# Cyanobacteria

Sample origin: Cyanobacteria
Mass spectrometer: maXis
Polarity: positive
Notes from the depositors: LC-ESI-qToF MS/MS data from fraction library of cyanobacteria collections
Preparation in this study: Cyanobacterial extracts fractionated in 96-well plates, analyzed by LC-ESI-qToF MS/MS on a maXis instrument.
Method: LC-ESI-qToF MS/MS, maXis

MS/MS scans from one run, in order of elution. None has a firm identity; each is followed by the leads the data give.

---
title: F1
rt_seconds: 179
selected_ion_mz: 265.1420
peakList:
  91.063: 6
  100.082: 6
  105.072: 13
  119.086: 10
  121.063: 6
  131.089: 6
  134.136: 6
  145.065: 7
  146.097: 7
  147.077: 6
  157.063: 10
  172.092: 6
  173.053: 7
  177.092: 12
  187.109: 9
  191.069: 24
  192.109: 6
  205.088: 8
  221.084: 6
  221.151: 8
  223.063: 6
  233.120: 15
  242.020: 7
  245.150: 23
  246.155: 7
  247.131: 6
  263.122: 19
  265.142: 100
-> Ion formula probably C15H21O4+.

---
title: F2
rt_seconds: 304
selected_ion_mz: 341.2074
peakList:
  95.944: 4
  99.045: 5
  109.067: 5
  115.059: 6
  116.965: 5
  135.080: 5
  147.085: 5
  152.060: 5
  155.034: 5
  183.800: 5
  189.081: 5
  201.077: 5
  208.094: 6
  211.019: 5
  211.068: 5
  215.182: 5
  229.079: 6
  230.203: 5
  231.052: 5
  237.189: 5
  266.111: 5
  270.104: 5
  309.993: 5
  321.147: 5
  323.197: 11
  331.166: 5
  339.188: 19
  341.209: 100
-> Ion formula probably C20H30NaO3+. This ion alone may not settle the call.

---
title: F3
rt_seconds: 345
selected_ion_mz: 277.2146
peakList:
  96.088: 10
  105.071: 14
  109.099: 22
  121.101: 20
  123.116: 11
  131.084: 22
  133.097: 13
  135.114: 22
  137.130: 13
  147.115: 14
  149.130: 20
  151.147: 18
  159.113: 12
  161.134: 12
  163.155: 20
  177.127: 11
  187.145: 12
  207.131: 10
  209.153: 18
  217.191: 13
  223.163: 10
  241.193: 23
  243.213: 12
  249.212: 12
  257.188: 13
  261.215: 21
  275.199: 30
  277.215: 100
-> Ion formula probably C18H29O2+.

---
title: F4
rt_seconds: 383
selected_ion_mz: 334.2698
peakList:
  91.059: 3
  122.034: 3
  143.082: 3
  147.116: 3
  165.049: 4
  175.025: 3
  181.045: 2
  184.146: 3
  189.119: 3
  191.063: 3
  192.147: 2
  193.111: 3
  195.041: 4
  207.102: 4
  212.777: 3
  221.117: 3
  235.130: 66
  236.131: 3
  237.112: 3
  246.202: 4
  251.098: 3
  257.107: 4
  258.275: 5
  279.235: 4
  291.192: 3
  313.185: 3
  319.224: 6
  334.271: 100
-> Ion formula probably C19H37NNaO2+. This ion alone may not settle the call.

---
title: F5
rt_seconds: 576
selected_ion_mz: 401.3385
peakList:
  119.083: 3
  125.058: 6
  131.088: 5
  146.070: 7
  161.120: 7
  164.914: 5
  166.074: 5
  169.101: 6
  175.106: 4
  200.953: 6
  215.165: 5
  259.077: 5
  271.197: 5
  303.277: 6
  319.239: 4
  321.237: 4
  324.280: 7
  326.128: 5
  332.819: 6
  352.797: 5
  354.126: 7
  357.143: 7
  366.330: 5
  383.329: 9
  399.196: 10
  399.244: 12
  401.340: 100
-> Ion formula probably C27H45O2+. A better scan would help confirm this.

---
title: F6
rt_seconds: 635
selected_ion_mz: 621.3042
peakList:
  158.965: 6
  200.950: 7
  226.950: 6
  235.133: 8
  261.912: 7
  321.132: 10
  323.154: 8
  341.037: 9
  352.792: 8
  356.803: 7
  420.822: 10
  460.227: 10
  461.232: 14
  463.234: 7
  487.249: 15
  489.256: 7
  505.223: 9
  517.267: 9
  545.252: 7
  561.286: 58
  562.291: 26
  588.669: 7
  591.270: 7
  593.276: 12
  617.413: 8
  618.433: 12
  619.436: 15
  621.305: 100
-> Ion formula probably C34H46NaO9+. (p = 0.58).
Peaks:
- 489.256 C29H38NaO5+
- 505.223 C28H34NaO7+
- 593.276 C32H42NaO9+ (C2H4 lost)
- 621.305 precursor
